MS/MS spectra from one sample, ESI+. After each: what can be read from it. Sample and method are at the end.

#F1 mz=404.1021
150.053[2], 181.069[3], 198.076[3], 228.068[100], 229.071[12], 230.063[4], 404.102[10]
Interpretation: Precursor loses C6H8O6 to 228.068. No formula scored well. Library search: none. Retention 2.4 min.

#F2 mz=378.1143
136.998[11], 149.073[12] "C5H13N2OS+", 150.053[37] "C8H8NO2+", 164.909[13], 168.063[52] "C8H10NO3+", 179.026[16] "C8H7N2OS+", 184.058[11] "C8H10NO4+", 184.092[10], 204.064[10] "C11H10NO3+", 212.037[25] "C9H10NO3S+", 214.023[14], 230.051[100], 231.051[21], 356.016[14]
Interpretation: C17H20N3O5S+; most likely C17H19N3O5S as [M+H]+. No structure assigned. Estimated probability 0.76. Retention 2.5 min.
Possible structures for C17H19N3O5S [M+H]+ (probability): COc1ccc2nc(S(=O)Cc3ncc(CO)c(OC)c3CO)[nH]c2c1 (in silico), p=0.17; other, p=0.83

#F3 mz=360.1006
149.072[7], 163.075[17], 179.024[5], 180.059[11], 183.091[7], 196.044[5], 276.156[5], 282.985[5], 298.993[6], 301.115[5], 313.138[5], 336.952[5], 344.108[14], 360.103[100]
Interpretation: Best ion formula, uncertain: C17H18N3O4S+. This scan alone may not settle the call. Retention 2.5 min.

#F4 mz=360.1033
139.027[2], 149.070[23] "C8H9N2O+", 163.068[2], 180.019[3], 180.035[5], 181.065[3], 198.077[3], 212.036[10] "C9H10NO3S+", 213.038[3], 326.114[2] "C17H16N3O4+ loss of H2S", 327.115[5], 328.128[2] "C17H18N3O4+ loss of S", 358.086[23], 360.102[100] "C17H18N3O4S+ precursor"
Interpretation: Tentatively Omeprazole sulfide 5-carboxylic acid, COc1ccc2nc(SCc3ncc(C(=O)O)c(OC)c3C)[nH]c2c1 (C17H17N3O4S, [M+H]+). Estimated probability 0.61. Retention 2.6 min.
Possible structures for C17H17N3O4S [M+H]+ (probability): Omeprazole sulfide 5-carboxylic acid, COc1ccc2nc(SCc3ncc(C(=O)O)c(OC)c3C)[nH]c2c1, p=0.61; COC(=O)c1cnc(CSc2nc3ccc(OC)cc3[nH]2)cc1OC (in silico), p=0.05; COC(=O)c1c[nH]c(CSc2nc3ccc(OC)cc3[nH]2)c(C)c1=O (in silico), p=0.03; other, p=0.31

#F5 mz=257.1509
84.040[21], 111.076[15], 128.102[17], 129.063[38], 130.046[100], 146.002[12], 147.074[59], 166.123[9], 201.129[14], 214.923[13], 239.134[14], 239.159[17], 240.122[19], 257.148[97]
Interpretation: Ion formula C12H21N2O4+; adduct and structure open. Much of the strong signal is not assigned to this ion. Retention 2.6 min.

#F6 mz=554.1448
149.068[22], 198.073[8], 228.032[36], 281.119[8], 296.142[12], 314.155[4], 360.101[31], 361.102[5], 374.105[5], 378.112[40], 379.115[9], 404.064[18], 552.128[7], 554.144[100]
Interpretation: Best ion formula, uncertain: C23H28N3O11S+. Estimated probability 0.58. Retention 2.6 min.

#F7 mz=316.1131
105.031[8], 121.100[5] "C9H13+", 136.066[4], 142.051[3], 149.008[4], 149.057[100], 150.062[17], 159.016[5], 168.042[9] "C11H6NO+", 182.081[5], 231.016[5], 250.936[4], 276.146[4], 282.123[4] "C16H16N3O2+ loss of H2S"
Interpretation: C16H18N3O2S+; most likely C16H17N3O2S as [M+H]+. No structure assigned. This scan alone may not settle the call. Estimated probability 0.83. Retention 2.7 min.
Possible structures for C16H17N3O2S [M+H]+ (probability): Omeprazole 4-desmethylthioether, COc1ccc2nc(SCc3[nH]cc(C)c(=O)c3C)[nH]c2c1, p=0.30; other, p=0.70

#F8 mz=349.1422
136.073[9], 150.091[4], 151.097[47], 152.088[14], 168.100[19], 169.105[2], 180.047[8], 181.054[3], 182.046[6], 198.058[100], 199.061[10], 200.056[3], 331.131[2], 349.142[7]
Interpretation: Best ion formula, uncertain: C20H22NaO4+. This ion alone may not settle the call. Much of the strong signal is not assigned to this ion. Retention 2.7 min.

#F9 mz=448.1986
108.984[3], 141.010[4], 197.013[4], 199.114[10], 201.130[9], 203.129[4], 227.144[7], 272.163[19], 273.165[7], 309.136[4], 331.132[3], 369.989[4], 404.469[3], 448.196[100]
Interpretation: Ion formula C23H30NO8+; adduct and structure open. This scan alone may not settle the call. Retention 2.7 min.

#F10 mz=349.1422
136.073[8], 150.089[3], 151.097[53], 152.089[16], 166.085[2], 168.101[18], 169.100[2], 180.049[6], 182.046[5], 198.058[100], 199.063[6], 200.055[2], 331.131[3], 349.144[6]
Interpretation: Best ion formula, uncertain: C20H22NaO4+. This ion alone may not settle the call. Much of the strong signal is not assigned to this ion. Retention 2.8 min.

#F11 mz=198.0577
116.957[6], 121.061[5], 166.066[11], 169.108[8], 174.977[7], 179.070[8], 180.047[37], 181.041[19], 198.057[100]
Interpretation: Ion formula C9H12NO2S+; adduct and structure open. This scan alone may not settle the call. Retention 2.8 min.

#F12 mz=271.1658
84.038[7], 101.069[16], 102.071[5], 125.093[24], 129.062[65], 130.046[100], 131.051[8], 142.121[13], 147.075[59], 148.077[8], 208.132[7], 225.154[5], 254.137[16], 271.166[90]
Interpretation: Ion formula C13H23N2O4+; adduct and structure open. This scan alone may not settle the call. Retention 2.8 min.

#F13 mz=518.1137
168.069[2] "C5H12ClFN3+", 203.034[4], 296.068[1], 297.058[2] "C17H11ClFN2+", 299.052[1], 324.072[38], 325.074[9], 326.068[14], 327.067[2], 342.081[18], 343.083[4], 344.078[5], 345.081[2], 518.113[100] "C24H22ClFN3O7+ precursor"
Interpretation: [M+H]+ of C24H21ClFN3O7; a weak lead is 1-hydroxymidazolam beta-glucuronide, O=C(O)C1OC(OCc2ncc3n2-c2ccc(Cl)cc2C(c2ccccc2F)=NC3)C(O)C(O)C1O or something close to it. Likely class: Benzodiazepines. Estimated probability 0.67. Retention 2.8 min.
Possible structures for C24H21ClFN3O7 [M+H]+ (probability): 1-hydroxymidazolam beta-glucuronide, O=C(O)C1OC(OCc2ncc3n2-c2ccc(Cl)cc2C(c2ccccc2F)=NC3)C(O)C(O)C1O, p=0.67; 4-hydroxymidazolam beta-glucuronide, Cc1ncc2n1-c1ccc(Cl)cc1C(c1ccccc1F)=NC2OC1OC(C(=O)O)C(O)C(O)C1O, p=0.05; other, p=0.28

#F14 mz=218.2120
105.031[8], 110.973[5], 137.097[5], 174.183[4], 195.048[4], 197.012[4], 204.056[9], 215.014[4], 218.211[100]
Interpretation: Best ion formula, uncertain: C12H28NO2+. This scan alone may not settle the call. Retention 2.9 min.

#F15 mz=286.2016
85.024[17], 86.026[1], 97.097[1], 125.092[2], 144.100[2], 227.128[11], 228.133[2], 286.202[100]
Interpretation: Ion formula C15H28NO4+; adduct and structure open. This scan alone may not settle the call. Retention 2.9 min.

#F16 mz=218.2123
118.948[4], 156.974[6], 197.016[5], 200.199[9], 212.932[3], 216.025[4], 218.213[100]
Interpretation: Best ion formula, uncertain: C12H28NO2+. This scan alone may not settle the call. Retention 2.9 min.

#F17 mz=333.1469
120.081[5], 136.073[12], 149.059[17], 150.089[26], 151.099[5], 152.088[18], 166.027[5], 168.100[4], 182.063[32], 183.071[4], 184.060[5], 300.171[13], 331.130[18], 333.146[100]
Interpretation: Ranked ion formulas (unconfirmed): C14H25N2O5S+ 0.13. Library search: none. Retention 2.9 min.

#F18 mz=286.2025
85.023[11], 86.028[1], 97.097[1], 125.094[1] "C8H13O+", 144.105[1], 198.104[1], 227.129[12] "C12H19O4+ loss of C3H9N", 228.137[1], 267.103[1], 277.157[1], 286.202[100] "C15H28NO4+ precursor"
Interpretation: Ion formula C15H28NO4+; adduct and structure open. This scan alone may not settle the call. Estimated probability 0.98. Retention 2.9 min.

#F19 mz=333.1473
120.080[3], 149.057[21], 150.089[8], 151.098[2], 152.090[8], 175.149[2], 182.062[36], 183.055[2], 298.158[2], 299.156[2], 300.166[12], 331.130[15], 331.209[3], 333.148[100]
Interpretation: Ranked ion formulas (unconfirmed): C14H25N2O5S+ 0.11. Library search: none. Retention 2.9 min.

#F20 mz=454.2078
86.090[3], 113.019[2], 168.136[3], 276.163[3], 278.176[100] "C16H24NO3+", 279.182[20], 280.182[2], 454.208[38] "C22H32NO9+ precursor"
Interpretation: C22H32NO9+; most likely C22H31NO9 as [M+H]+. No structure assigned. This scan alone may not settle the call. Estimated probability 0.89. Retention 2.9 min.
Possible structures for C22H31NO9 [M+H]+ (probability): O=C(O)C1OC(Oc2cc(CCCCC(=O)N3CCCCC3)ccc2O)C(O)C(O)C1O (in silico), p=0.07; O=C(O)C1OC(Oc2ccc(CCCCC(=O)N3CCCCC3)cc2O)C(O)C(O)C1O (in silico), p=0.07; other, p=0.86

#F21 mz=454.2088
86.090[3], 131.016[1], 153.126[1], 243.188[1], 275.129[1], 276.161[2], 278.176[100] "C16H24NO3+", 278.259[1], 279.181[17], 311.094[1], 452.186[1], 454.209[40] "C22H32NO9+ precursor"
Interpretation: C22H32NO9+; most likely C22H31NO9 as [M+H]+. No structure assigned. This scan alone may not settle the call. Estimated probability 0.89. Retention 2.9 min.
Possible structures for C22H31NO9 [M+H]+ (probability): O=C(O)C1OC(Oc2cc(CCCCC(=O)N3CCCCC3)ccc2O)C(O)C(O)C1O (in silico), p=0.07; O=C(O)C1OC(Oc2ccc(CCCCC(=O)N3CCCCC3)cc2O)C(O)C(O)C1O (in silico), p=0.07; other, p=0.86

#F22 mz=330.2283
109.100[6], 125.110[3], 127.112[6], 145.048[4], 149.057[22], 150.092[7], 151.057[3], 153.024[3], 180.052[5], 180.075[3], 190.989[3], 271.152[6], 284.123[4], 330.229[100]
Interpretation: Ion formula C17H32NO5+; adduct and structure open. This scan alone may not settle the call. Retention 2.9 min.

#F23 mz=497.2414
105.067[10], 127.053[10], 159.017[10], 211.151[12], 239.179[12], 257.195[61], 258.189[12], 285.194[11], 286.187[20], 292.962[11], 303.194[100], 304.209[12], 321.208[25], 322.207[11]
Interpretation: Best ion formula, uncertain: C25H37O10+. This scan alone may not settle the call. Retention 2.9 min.

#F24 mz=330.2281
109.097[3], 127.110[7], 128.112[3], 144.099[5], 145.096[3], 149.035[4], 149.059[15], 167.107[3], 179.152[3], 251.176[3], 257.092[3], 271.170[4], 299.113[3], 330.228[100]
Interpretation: Ion formula C17H32NO5+; adduct and structure open. This scan alone may not settle the call. Retention 3.0 min.

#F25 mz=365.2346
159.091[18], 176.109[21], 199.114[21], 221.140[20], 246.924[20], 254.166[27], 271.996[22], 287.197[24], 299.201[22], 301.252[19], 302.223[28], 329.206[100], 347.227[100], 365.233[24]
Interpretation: Ion formula C21H33O5+; adduct and structure open. This scan alone may not settle the call. Retention 3.0 min.

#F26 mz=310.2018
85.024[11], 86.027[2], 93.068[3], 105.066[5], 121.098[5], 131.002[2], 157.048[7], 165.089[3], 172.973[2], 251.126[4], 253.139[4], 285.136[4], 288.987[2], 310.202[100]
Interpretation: Best ion formula, uncertain: C17H28NO4+. Retention 3.0 min.

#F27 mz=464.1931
203.069[18] "C12H11O3+", 205.083[6] "C12H13O3+", 211.068[6], 271.203[8] "C19H27O+", 273.115[6] "C9H21O9+", 288.159[100] "C17H22NO3+", 289.165[28], 292.195[6], 318.176[8], 334.148[6] "C14H24NO8+", 361.933[8], 368.738[7], 392.102[6], 464.194[32] "C23H30NO9+ precursor"
Interpretation: C23H30NO9+; most likely C23H29NO9 as [M+H]+. No structure assigned. This scan alone may not settle the call. Estimated probability 0.90. Retention 3.0 min.
Possible structures for C23H29NO9 [M+H]+ (probability): COc1cc(C=CC=CC(=O)N2CCCCC2)ccc1OC1OC(C(=O)O)C(O)C(O)C1O (in silico), p=0.18; other, p=0.82

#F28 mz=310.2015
85.024[20], 95.082[2], 105.066[2], 106.072[2], 121.081[2], 121.098[2], 123.113[2], 144.094[3], 149.096[4] "C10H13O+", 157.050[9] "C7H9O4+", 251.126[13] "C14H19O4+ loss of C3H9N", 252.134[2], 306.075[1], 310.202[100] "C17H28NO4+ precursor"
Interpretation: Ion formula C17H28NO4+; adduct and structure open. Estimated probability 0.92. Retention 3.0 min.

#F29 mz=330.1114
213.089[1], 248.057[1] "C12H11ClN3O+ loss of C4H6N2", 250.055[1], 253.108[1] "C14H13N4O+ loss of C2H4ClN", 254.116[1], 289.085[1] "C14H14ClN4O+ loss of C2H3N", 294.135[2] "C16H16N5O+ loss of HCl", 295.142[8], 296.144[1], 330.112[100] "C16H17ClN5O+ precursor"
Interpretation: Best ion formula, uncertain: C16H17ClN5O+. Estimated probability 0.63. Retention 3.0 min.

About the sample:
Organism: Homo sapiens
Mass spectrometer: maXis
Clinical group: healthy
Material: urine
Project: DrugMetabolism
